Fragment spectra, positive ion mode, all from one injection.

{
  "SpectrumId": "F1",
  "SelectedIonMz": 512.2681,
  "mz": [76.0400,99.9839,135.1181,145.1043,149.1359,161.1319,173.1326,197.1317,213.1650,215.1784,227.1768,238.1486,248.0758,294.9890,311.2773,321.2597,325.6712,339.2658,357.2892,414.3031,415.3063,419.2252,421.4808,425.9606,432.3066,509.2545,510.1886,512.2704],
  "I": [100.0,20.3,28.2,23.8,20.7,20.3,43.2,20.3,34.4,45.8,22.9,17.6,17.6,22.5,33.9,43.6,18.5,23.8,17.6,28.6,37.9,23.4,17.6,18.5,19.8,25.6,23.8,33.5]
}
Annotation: Best ion formula, uncertain: C26H42NO7S+. Retention time: 5.0 min.

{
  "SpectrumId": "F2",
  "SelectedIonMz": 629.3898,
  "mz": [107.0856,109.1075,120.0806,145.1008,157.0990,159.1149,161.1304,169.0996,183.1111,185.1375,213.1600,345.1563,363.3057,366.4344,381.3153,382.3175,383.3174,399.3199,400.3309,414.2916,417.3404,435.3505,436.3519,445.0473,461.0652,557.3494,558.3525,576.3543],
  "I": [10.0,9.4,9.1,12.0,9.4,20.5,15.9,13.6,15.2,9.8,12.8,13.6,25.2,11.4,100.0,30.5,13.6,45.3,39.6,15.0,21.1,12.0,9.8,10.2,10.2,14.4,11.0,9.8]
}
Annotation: Best ion formula, uncertain: C33H57O11+. This scan alone may not settle the call. Some main peaks are unassigned, so the spectrum may be mixed. Retention time: 5.0 min.

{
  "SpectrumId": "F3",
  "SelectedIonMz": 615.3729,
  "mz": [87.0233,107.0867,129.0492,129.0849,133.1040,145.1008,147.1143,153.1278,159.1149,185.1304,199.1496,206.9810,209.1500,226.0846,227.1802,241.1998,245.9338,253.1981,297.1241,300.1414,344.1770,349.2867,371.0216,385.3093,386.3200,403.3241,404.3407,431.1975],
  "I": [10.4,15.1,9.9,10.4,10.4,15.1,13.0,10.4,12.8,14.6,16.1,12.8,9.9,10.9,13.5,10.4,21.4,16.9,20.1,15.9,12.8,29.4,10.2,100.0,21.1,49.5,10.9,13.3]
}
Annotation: Ion formula C32H55O11+; adduct and structure open. This scan alone may not settle the call. Retention time: 4.7 min.

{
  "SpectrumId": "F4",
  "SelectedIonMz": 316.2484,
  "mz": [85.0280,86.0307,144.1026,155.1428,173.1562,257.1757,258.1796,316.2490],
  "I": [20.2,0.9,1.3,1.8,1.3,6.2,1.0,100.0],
  "ion": ["C4H5O2+","","","C10H19O+","","","","C17H34NO4+ precursor"]
}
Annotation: Ion formula C17H34NO4+; adduct and structure open. This scan alone may not settle the call. Retention time: 4.8 min.

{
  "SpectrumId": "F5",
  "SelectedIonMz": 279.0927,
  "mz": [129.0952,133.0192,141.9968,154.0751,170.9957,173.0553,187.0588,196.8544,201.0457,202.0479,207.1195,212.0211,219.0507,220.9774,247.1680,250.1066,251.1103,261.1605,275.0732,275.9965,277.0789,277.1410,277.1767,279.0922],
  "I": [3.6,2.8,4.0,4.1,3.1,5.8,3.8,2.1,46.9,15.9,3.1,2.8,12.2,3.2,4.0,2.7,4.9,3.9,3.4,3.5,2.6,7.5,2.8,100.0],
  "ion": ["","","","","","","","","C12H10OP+ (loss of C6H6)","","","","","","","","","","","","","","","C18H16OP+ precursor"]
}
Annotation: Tentatively Triphenylphosphine oxide, O=P(c1ccccc1)(c1ccccc1)c1ccccc1 (C18H15OP, [M+H]+). Likely class: Benzene and substituted derivatives. Retention time: 5.0 min.
Candidates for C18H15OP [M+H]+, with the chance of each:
- 56% Triphenylphosphine oxide, O=P(c1ccccc1)(c1ccccc1)c1ccccc1
- 44% not listed

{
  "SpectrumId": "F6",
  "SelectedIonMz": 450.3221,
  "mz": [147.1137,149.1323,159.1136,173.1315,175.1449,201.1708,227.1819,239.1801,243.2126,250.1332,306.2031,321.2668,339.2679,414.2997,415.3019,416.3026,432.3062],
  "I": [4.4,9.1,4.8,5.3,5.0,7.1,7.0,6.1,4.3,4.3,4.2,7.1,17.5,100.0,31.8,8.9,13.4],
  "ion": ["","C11H17+","","C13H17+","","","","","","","","","C24H35O+","C26H40NO3+ (loss of 2 H2O)","","",""]
}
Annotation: Tentatively glycodeoxycholic acid, CC(CCC(=O)NCC(=O)O)C1CCC2C3CCC4CC(O)CCC4(C)C3CC(O)C12C (C26H43NO5, [M+H]+). This scan alone may not settle the call. Retention time: 4.8 min.
Candidates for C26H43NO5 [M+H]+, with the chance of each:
- 53% glycodeoxycholic acid, CC(CCC(=O)NCC(=O)O)C1CCC2C3CCC4CC(O)CCC4(C)C3CC(O)C12C
- 47% not listed

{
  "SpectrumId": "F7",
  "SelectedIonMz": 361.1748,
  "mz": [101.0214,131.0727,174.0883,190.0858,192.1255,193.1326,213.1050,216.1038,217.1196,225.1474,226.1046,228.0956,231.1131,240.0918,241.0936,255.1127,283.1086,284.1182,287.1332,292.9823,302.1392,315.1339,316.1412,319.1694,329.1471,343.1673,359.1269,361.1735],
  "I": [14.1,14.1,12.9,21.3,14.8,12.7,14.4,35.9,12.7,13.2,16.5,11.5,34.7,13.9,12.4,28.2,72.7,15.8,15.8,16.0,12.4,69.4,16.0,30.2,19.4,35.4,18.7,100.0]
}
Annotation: Ion formula C19H25N2O5+; adduct and structure open. This scan alone may not settle the call. Retention time: 4.7 min.

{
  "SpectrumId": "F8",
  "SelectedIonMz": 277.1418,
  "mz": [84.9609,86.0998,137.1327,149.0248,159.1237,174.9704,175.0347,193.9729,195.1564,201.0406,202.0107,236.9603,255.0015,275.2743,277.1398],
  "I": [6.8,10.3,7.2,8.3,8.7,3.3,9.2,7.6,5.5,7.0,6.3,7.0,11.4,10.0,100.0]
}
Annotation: Best ion formula, uncertain: C14H22NaO4+. This ion alone may not settle the call. Retention time: 5.0 min.

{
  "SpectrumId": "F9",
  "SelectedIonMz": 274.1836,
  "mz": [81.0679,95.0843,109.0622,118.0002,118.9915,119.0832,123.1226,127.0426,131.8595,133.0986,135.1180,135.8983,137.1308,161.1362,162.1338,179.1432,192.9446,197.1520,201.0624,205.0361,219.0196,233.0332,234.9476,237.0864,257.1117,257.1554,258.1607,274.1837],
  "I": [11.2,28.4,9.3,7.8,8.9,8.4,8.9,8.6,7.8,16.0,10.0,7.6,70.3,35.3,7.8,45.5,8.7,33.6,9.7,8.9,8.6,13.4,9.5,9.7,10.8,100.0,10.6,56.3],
  "ion": ["","C7H11+","","","","","","","","","","","","C9H21S+","","C12H19O+ (loss of C2H9NOS)","","","","","","","","","","C14H25O2S+ (loss of NH3)","","C14H28NO2S+ precursor"]
}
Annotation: Best ion formula, uncertain: C14H28NO2S+. This scan alone may not settle the call. Retention time: 4.7 min.

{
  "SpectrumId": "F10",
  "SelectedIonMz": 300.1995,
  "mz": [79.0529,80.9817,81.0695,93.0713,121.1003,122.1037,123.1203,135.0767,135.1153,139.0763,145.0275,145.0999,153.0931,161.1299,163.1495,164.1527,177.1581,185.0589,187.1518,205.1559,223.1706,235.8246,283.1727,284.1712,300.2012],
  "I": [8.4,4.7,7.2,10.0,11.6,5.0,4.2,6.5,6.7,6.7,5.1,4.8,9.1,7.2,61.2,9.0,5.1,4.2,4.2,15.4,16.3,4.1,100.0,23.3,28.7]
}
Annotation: Best ion formula, uncertain: C16H30NO2S+. Retention time: 5.1 min.

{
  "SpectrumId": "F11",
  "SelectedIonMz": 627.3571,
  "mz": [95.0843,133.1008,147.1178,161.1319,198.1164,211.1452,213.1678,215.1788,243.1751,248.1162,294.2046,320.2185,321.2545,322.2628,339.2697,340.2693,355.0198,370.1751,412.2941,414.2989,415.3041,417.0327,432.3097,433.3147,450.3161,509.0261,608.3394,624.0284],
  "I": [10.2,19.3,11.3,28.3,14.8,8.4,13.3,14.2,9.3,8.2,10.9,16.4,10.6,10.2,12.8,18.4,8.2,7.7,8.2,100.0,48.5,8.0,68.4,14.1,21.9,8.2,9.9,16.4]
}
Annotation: Tentatively Glycochenodeoxycholic acid 3-glucuronide, CC(CCC(=O)NCC(=O)O)C1CCC2C3C(O)CC4CC(OC5OC(C(=O)O)C(O)C(O)C5O)CCC4(C)C3CCC12C or a related isomer (C32H51NO11, [M+H]+). Likely class: Steroids and steroid derivatives. The selected precursor is its M+1 isotope peak. Retention time: 4.9 min.

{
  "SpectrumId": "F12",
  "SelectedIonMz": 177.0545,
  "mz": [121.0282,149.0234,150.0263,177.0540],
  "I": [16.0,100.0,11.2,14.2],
  "ion": ["C7H5O2+ (loss of C3H4O)","C8H5O3+ (loss of C2H4)","","C10H9O3+ precursor"]
}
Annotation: Tentatively Monoethyl phthalate, CCOC(=O)c1ccccc1C(=O)O or a related isomer (C10H10O4, [M+H-H2O]+). Retention time: 5.2 min.
Candidates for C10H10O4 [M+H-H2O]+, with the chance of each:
- 40% Monoethyl phthalate, CCOC(=O)c1ccccc1C(=O)O
- 60% not listed

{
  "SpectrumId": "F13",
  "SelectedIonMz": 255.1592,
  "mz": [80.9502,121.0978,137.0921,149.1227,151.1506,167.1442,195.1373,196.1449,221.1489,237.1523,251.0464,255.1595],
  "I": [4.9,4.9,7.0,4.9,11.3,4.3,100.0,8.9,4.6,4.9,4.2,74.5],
  "ion": ["","","","","","","C12H19O2+ (loss of C2H4O2)","","","","","C14H23O4+ precursor"]
}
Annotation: Likely formula C14H22O4 ([M+H]+, ion C14H23O4+). Retention time: 5.0 min.

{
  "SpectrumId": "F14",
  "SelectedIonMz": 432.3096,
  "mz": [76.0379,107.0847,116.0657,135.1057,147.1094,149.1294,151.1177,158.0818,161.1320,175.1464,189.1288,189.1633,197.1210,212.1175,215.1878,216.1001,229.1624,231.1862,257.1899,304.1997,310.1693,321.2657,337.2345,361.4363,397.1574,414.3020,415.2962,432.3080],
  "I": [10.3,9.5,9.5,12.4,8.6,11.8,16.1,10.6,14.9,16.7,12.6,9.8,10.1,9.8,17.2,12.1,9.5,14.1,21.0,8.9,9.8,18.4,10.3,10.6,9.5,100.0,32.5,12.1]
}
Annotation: Ion formula C26H42NO4+; adduct and structure open. This scan alone may not settle the call. Retention time: 4.8 min.

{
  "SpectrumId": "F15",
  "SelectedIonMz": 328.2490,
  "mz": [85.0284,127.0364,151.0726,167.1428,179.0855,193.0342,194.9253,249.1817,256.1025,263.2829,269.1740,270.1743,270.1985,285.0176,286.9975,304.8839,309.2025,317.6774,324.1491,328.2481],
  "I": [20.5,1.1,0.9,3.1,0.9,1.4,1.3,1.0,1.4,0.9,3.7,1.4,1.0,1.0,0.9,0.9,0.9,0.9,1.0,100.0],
  "ion": ["C4H5O2+","","","C11H19O+","","","","","","","C15H25O4+ (loss of C3H9N)","","","","","","","","","C18H34NO4+ precursor"]
}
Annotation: Best ion formula, uncertain: C18H34NO4+. Retention time: 4.8 min.

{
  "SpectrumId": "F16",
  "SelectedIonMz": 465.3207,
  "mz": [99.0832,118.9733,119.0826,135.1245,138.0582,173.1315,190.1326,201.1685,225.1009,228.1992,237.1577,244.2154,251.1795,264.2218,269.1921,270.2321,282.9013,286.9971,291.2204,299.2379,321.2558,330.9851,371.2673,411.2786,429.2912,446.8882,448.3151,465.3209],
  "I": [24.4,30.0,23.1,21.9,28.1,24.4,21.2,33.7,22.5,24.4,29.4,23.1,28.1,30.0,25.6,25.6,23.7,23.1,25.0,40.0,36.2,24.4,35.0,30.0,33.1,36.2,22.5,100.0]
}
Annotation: Best ion formula, uncertain: C27H45O6+. Some main peaks are unassigned, so the spectrum may be mixed. Retention time: 4.9 min.

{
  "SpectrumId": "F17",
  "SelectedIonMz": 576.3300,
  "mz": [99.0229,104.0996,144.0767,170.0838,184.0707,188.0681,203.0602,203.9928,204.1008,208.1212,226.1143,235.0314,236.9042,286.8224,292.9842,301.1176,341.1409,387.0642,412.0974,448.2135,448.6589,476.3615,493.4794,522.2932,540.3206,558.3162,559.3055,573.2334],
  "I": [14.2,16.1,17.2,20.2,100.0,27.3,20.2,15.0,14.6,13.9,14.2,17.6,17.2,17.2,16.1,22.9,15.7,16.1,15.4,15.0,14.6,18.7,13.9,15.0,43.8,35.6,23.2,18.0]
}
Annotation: Ion formula C28H51NO9P+; adduct and structure open. This scan alone may not settle the call. Retention time: 4.7 min.

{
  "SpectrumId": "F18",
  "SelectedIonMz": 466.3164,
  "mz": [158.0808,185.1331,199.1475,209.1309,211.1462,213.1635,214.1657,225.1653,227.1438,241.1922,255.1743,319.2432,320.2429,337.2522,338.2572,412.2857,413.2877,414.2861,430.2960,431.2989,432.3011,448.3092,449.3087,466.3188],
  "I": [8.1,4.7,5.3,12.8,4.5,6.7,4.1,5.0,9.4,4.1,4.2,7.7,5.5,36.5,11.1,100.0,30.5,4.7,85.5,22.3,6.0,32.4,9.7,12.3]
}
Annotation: Ion formula C26H44NO6+; adduct and structure open. This scan alone may not settle the call. Retention time: 4.7 min.

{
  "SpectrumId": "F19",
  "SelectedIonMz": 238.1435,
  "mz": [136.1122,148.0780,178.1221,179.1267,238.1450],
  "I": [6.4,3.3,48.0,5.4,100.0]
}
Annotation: Ranked ion formulas (unconfirmed): C13H20NO3+ (score 0.30, explains 36%). Mass differences fit C2H4O2 to 178.1221. Fragments with one fitting formula: 136.1122 C9H14N+. Retention time: 4.8 min.

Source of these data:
Organism: Homo sapiens
Instrument: maXis 4G
Preparation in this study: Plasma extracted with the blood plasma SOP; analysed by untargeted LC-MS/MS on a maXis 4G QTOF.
Material: blood plasma
Clinical group: liver cirrhosis
Project: Nobel twin study blood plasma
Repository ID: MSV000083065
